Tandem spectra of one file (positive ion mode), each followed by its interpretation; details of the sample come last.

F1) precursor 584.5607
85.1007 <0.13> [C6H13+] 87.0437 <0.13> [C4H7O2+] 89.0594 <1.00> 103.0386 <0.28> [C4H7O3+] 133.0855 <0.80> 177.1115 <0.23>
241.2156 <0.32> [C15H29O2+] 327.2004 <0.10> 371.2276 <0.91> 385.2067 <0.15>
Annotation: Ion formula probably C36H74NO4+. This scan alone may not settle the call. The spectrum may be mixed. Retention time: 532 s. Energy setting: 35.

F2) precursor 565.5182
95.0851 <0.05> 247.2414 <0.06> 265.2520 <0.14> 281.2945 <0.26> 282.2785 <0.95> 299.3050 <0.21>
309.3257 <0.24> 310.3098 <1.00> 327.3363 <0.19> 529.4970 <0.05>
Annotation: The ion is C36H69O4+. This scan alone may not settle the call. Much of the strong signal is not assigned to this ion. The spectrum may be mixed. Retention time: 532 s. Energy setting: 35.

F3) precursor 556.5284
85.1008 <0.08> [C6H13+] 87.0437 <0.06> [C4H7O2+] 89.0593 <1.00> 133.0854 <0.75> 177.1116 <0.33> 265.2522 <0.06> [C18H33O+]
283.1744 <0.07> 327.2006 <0.07> 371.2275 <0.91> 539.4146 <0.31>
Annotation: Ion formula probably C34H70NO4+. Retention time: 532 s. Energy setting: 35.

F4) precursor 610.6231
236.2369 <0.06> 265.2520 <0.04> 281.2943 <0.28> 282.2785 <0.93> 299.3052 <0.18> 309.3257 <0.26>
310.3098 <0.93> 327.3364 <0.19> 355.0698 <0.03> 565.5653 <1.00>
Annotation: Losses from the precursor: C2H7N to 565.5653. Candidate ion formulas, none certain: C38H80N3O2+ 0.64. If C38H80N3O2+: assigned ions: 565.5653 C36H73N2O2+, 327.3364 C20H43N2O+, 310.3098 C20H40NO+, 309.3257 C20H41N2+, 299.3052 C18H39N2O+, 282.2785 C18H36NO+, 281.2943 C18H37N2+, 265.2520 C18H33O+, 236.2369 C16H30N+. The spectrum may be mixed. Retention time: 533 s. Energy setting: 35.

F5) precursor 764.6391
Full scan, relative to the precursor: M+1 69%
95.0851 <0.13> [C7H11+] 107.0852 <0.14> [C8H11+] 109.1008 <0.30> [C8H13+] 123.1164 <0.14> [C9H15+] 465.3571 <0.97> [C28H49O5+] 467.3725 <0.44> [C28H51O5+]
491.3719 <0.31> [C30H51O5+] 493.3882 <0.78> [C30H53O5+] 575.5027 <1.00> [C37H67O4+] 746.6973 <0.17>
Annotation: C46H86NO7+; most likely C46H82O7 as [M+NH4]+. No structure assigned. Retention time: 533 s. Energy setting: 35.

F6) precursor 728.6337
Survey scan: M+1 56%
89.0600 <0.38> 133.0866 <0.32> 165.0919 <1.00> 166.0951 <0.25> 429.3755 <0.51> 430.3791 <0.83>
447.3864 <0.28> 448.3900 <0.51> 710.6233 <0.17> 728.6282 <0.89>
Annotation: Losses from the precursor: H2O to 710.6233. Small ions: 89.0600 C4H9O2+. Retention time: 534 s. Energy setting: 35.

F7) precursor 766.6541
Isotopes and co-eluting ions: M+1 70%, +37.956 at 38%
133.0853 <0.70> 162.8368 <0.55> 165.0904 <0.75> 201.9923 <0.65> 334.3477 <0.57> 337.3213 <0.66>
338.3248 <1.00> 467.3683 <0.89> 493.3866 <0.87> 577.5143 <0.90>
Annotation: Ion formula probably C46H88NO7+. This spectrum alone may not be enough to confirm it. Retention time: 534 s. Energy setting: 35.

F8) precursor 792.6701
87.0438 <0.22> [C4H7O2+] 89.0594 <0.77> 133.0855 <0.71> 177.1118 <0.29> 184.0730 <0.14> [C9H12O4+•] 221.1379 <0.15>
236.1487 <0.34> [C10H22NO5+] 364.3388 <0.15> 514.4097 <0.29> [C29H56NO6+] 792.6678 <1.00> [precursor]
Annotation: Ion formula probably C48H90NO7+. Another ion of the same compound would help confirm this. The spectrum may be mixed. Retention time: 535 s. Energy setting: 35.

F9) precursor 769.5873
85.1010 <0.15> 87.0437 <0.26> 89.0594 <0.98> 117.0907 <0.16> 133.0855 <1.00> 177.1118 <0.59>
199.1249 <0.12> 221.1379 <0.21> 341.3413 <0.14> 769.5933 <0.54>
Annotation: Small ions: 117.0907 C6H13O2+, 89.0594 C4H9O2+, 87.0437 C4H7O2+, 85.1010 C6H13+. Retention time: 535 s. Energy setting: 35.

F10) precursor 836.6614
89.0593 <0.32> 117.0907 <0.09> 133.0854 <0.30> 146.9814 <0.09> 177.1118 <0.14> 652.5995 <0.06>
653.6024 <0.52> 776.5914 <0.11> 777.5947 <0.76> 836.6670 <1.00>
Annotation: Small ions: 117.0907 C6H13O2+, 89.0593 C4H9O2+. The spectrum may be mixed. Retention time: 536 s. Energy setting: 35.

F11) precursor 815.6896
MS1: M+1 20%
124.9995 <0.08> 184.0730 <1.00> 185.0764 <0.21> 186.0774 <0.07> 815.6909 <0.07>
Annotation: Likely the lipid SM 42:2;O2 (C47H93N2O6P, [M+H]+). What was isolated is the M+2 isotope of that ion. Retention time: 536 s. Energy setting: 35.

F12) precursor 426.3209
89.0594 <1.00> 109.1008 <0.29> [C8H13+] 133.0856 <0.64> 147.1116 <0.27> 148.1788 <0.27> 181.8028 <0.22>
198.9676 <0.42> 240.1525 <0.34> 426.3197 <0.53> [precursor]
Annotation: Ion formula probably C24H44NO5+. Retention time: 536 s. Energy setting: 35.

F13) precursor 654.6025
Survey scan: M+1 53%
95.0851 <0.05> [C7H11+] 262.2523 <0.21> [C18H32N+] 263.2370 <0.03> 280.2631 <0.19> [C18H34NO+] 298.2738 <0.12> [C18H36NO2+] 356.3522 <0.04> [C22H46NO2+]
600.5696 <0.05> [C40H74NO2+] 618.5812 <0.19> [C40H76NO3+] 636.5914 <1.00> [C40H78NO4+] 654.5988 <0.31> [precursor]
Annotation: Tentatively the lipid Cer 40:1;O4 (C40H79NO5, [M+H]+). Retention time: 537 s. Energy setting: 35.

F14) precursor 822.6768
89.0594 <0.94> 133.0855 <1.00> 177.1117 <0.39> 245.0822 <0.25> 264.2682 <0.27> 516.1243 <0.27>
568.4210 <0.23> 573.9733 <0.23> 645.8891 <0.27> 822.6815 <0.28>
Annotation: Small ions: 89.0594 C4H9O2+. Retention time: 538 s. Energy setting: 35.

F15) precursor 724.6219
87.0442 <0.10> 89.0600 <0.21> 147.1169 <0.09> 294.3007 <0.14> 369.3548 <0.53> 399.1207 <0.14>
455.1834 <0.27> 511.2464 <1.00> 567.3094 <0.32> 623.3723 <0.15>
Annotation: Small ions: 147.1169 C11H15+, 89.0600 C4H9O2+, 87.0442 C4H7O2+. The spectrum may be mixed. Retention time: 538 s. Energy setting: 35.

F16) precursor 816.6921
89.0593 <0.10> 124.9994 <0.07> [C2H6O4P+] 133.0856 <0.10> 184.0730 <1.00> [C5H15NO4P+] 185.0764 <0.20> 186.0774 <0.16>
327.2895 <0.09> [C20H39O3+] 367.3217 <0.10> 619.5666 <0.10> 799.6136 <0.06>
Annotation: Tentatively the lipid SM 41:2;O2 (C46H91N2O6P, [M+NH4]+). Another ion of the same compound would help confirm this. The spectrum may be mixed. Retention time: 540 s. Energy setting: 35.

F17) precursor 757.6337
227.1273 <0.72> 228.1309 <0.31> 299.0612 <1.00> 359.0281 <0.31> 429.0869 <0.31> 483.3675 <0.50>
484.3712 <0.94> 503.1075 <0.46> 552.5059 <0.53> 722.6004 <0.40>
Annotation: No confident match or formula. The spectrum may be mixed. Retention time: 541 s. Energy setting: 35.

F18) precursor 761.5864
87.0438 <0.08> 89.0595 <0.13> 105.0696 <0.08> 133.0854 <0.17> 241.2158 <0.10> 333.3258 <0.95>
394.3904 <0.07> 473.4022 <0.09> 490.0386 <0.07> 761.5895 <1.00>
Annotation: The ion is C44H82NaO8+. Another ion of the same compound would help confirm this. The spectrum may be mixed. Retention time: 542 s. Energy setting: 35.

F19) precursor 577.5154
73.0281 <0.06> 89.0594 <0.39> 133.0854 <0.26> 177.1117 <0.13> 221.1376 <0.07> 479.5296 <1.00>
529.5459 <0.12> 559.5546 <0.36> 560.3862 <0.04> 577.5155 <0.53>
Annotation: Ion formula probably C37H69O4+. This scan alone may not settle the call. Retention time: 543 s. Energy setting: 35.

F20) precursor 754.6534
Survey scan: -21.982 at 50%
109.1007 <0.17> [C8H13+] 165.0908 <0.23> [C10H13O2+] 313.2730 <0.47> [C19H37O3+] 339.2890 <0.47> [C21H39O3+] 350.0757 <0.17> 455.3727 <0.54> [C27H51O5+]
465.7456 <0.15> 481.3873 <0.64> [C29H53O5+] 577.5184 <1.00> [C37H69O4+] 719.6161 <0.42> [C45H83O6+]
Annotation: Ion formula probably C45H88NO7+. Retention time: 543 s. Energy setting: 35.

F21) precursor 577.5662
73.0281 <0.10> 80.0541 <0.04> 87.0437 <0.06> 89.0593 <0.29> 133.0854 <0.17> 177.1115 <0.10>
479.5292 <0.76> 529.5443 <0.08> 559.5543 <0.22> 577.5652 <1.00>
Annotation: Small ions: 89.0593 C4H9O2+, 87.0437 C4H7O2+, 73.0281 C3H5O2+. The spectrum may be mixed. Retention time: 543 s. Energy setting: 35.

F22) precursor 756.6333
89.0594 <0.31> 97.1009 <0.09> [C7H13+] 125.0958 <0.09> [C8H13O+] 133.0854 <0.29> 177.1117 <0.15> 189.1120 <0.08> [C9H17O4+]
227.1272 <0.49> [C12H19O4+] 483.3677 <1.00> [C28H51O6+] 551.5024 <0.45> [C35H67O4+] 721.5982 <0.28> [C44H81O7+]
Annotation: Ion formula probably C44H86NO8+. The spectrum may be mixed. Retention time: 543 s. Energy setting: 35.

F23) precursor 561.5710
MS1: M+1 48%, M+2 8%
543.5159 <0.01> 543.5598 <0.08> [C37H71N2+] 561.5706 <1.00> [precursor]
Annotation: Ion formula probably C37H73N2O+. Retention time: 544 s. Energy setting: 35.

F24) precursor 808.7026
97.1009 <0.15> [C7H13+] 227.1272 <0.46> [C12H19O4+] 233.1531 <0.28> [C15H21O2+] 264.2677 <0.16> [C18H34N+] 491.3711 <0.16> 509.3830 <1.00> [C30H53O6+]
515.6550 <0.10> 603.5342 <0.46> [C39H71O4+] 628.6038 <0.11> 773.6290 <0.15>
Annotation: Ion formula probably C49H94NO7+. Retention time: 545 s. Energy setting: 35.

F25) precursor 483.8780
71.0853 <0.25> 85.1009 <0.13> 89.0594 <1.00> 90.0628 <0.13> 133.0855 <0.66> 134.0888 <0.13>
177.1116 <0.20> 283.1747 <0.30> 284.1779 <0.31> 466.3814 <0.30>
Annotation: Small ions: 89.0594 C4H9O2+, 85.1009 C6H13+, 71.0853 C5H11+. The spectrum may be mixed. Retention time: 545 s. Energy setting: 35.

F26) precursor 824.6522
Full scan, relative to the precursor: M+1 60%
95.0852 <0.14> [C7H11+] 109.1008 <0.14> [C8H13+] 121.1007 <0.24> [C9H13+] 159.1166 <0.10> [C12H15+] 183.0647 <1.00> [C9H11O4+] 207.0651 <0.11> [C11H11O4+]
221.0804 <0.15> [C12H13O4+] 261.1115 <0.18> [C15H17O4+] 303.1578 <0.27> [C18H23O4+] 824.6514 <0.26> [precursor]
Annotation: Ion formula probably C50H91KNO5+. Another ion of the same compound would help confirm this. Retention time: 545 s. Energy setting: 35.

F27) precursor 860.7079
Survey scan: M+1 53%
133.0853 <0.07> 177.1115 <0.03> 266.2837 <0.06> [C18H36N+] 502.4979 <0.04> [C34H64NO+] 520.5077 <1.00> [C34H66NO2+] 534.5234 <0.56> [C35H68NO2+]
538.5183 <0.32> [C34H68NO3+] 552.5342 <0.19> [C35H70NO3+] 762.7312 <0.14> [C49H96NO4+] 843.6368 <0.05>
Annotation: Ion formula probably C49H99NO8P+. Retention time: 546 s. Energy setting: 35.

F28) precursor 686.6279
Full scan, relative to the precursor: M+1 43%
81.0695 <0.05> [C6H9+] 252.2678 <0.06> [C17H34N+] 264.2678 <0.21> [C18H34N+] 265.2518 <0.07> [C18H33O+] 282.2782 <0.38> [C18H36NO+] 300.2889 <0.10> [C18H38NO2+]
632.5962 <0.10> [C41H78NO3+] 650.6063 <0.26> [C41H80NO4+] 668.6168 <1.00> [C41H82NO5+] 686.6277 <0.22> [precursor]
Annotation: Tentatively the lipid Cer 41:0;O5 (C41H83NO6, [M+H]+). Retention time: 547 s. Energy setting: 35.

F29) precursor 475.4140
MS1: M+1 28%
71.0853 <0.04> [C5H11+] 85.1007 <0.04> 107.0487 <1.00> [C7H7O+] 121.0645 <0.04> [C8H9O+] 149.0592 <0.49> [C9H9O2+] 163.1113 <0.16> [C11H15O+]
167.0699 <0.05> [C9H11O3+]
Annotation: [M+H]+ of C31H54O3; a weak lead is octadecyl 3-(3-tert-butyl-4-hydroxyphenyl)propanoate, CCCCCCCCCCCCCCCCCCOC(=O)CCc1ccc(O)c(C(C)(C)C)c1 or something close to it. Retention time: 547 s. Energy setting: 35.
Candidates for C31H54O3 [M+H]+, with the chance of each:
octadecyl 3-(3-tert-butyl-4-hydroxyphenyl)propanoate, CCCCCCCCCCCCCCCCCCOC(=O)CCc1ccc(O)c(C(C)(C)C)c1: 41%
tetradecyl 3-(3,5-ditert-butyl-4-hydroxyphenyl)propanoate, CCCCCCCCCCCCCCOC(=O)CCc1cc(C(C)(C)C)c(O)c(C(C)(C)C)c1: 4%
none of these: 55%

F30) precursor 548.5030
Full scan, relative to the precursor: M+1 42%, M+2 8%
89.0594 <0.23> 107.0488 <1.00> [C7H7O+] 108.0521 <0.25> 133.0855 <0.16> 149.0593 <0.63> [C9H9O2+] 150.0626 <0.20>
163.1112 <0.11> [C11H15O+] 167.0698 <0.14> [C9H11O3+] 419.3515 <0.09> [C27H47O3+] 420.3549 <0.35>
Annotation: Likely Irganox 1076, CCCCCCCCCCCCCCCCCCOC(=O)CCc1cc(C(C)(C)C)c(O)c(C(C)(C)C)c1 or a close isomer (C35H62O3, [M+NH4]+). This scan alone may not settle the call. Retention time: 547 s. Energy setting: 35.
Candidates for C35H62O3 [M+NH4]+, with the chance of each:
Irganox 1076, CCCCCCCCCCCCCCCCCCOC(=O)CCc1cc(C(C)(C)C)c(O)c(C(C)(C)C)c1: 78%
none of these: 22%

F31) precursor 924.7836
133.0854 <0.72> 206.1897 <0.50> [C14H24N+] 277.2156 <0.42> [C18H29O2+] 467.3707 <0.56> [C28H51O5+] 493.3867 <0.49> [C30H53O5+] 533.4199 <0.38>
577.5175 <1.00> [C37H69O4+] 589.4843 <0.56> 615.4971 <0.66> 747.6152 <0.47>
Annotation: Ion formula probably C55H106NO9+. This scan alone may not settle the call. The spectrum may be mixed. Retention time: 549 s. Energy setting: 35.

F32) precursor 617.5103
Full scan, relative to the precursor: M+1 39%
85.1009 <0.02> [C6H13+] 89.0593 <0.08> 133.0855 <0.04> 245.8672 <0.02> 497.3638 <0.02> 599.6215 <0.04>
615.8182 <0.02> 617.5101 <1.00> [precursor]
Annotation: Ion formula probably C37H70NaO5+. Retention time: 549 s. Energy setting: 35.

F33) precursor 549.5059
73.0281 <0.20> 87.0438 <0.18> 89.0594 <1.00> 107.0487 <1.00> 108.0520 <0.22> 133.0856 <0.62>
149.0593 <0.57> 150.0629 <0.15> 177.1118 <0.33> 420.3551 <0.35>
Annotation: Likely Irganox 1076, CCCCCCCCCCCCCCCCCCOC(=O)CCc1cc(C(C)(C)C)c(O)c(C(C)(C)C)c1 or a close isomer (C35H62O3, [M+NH4]+). Class: Fatty Acyls. What was isolated is the M+1 isotope of that ion. The spectrum may be mixed. Retention time: 550 s. Energy setting: 35.

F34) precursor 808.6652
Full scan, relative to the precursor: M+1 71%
97.1009 <0.10> [C7H13+] 125.0955 <0.14> [C8H13O+] 189.1121 <0.10> [C9H17O4+] 227.1272 <0.56> [C12H19O4+] 264.2676 <0.13> [C18H34N+] 491.3726 <0.20> [C30H51O5+]
509.3830 <1.00> [C30H53O6+] 603.5344 <0.29> [C39H71O4+] 772.5859 <0.11> 773.6281 <0.50> [C48H85O7+]
Annotation: Ion formula probably C48H90NO8+. Retention time: 551 s. Energy setting: 35.

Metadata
Organism or sample type: Homo sapiens
Acquired on: Obitrap ID-X Tribrid
Clinical group: deceased body donor
Time: 219 days post-mortem
Material: tibial bone
Method: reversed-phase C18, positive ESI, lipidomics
Decomposition stage: Skeletonised
Project: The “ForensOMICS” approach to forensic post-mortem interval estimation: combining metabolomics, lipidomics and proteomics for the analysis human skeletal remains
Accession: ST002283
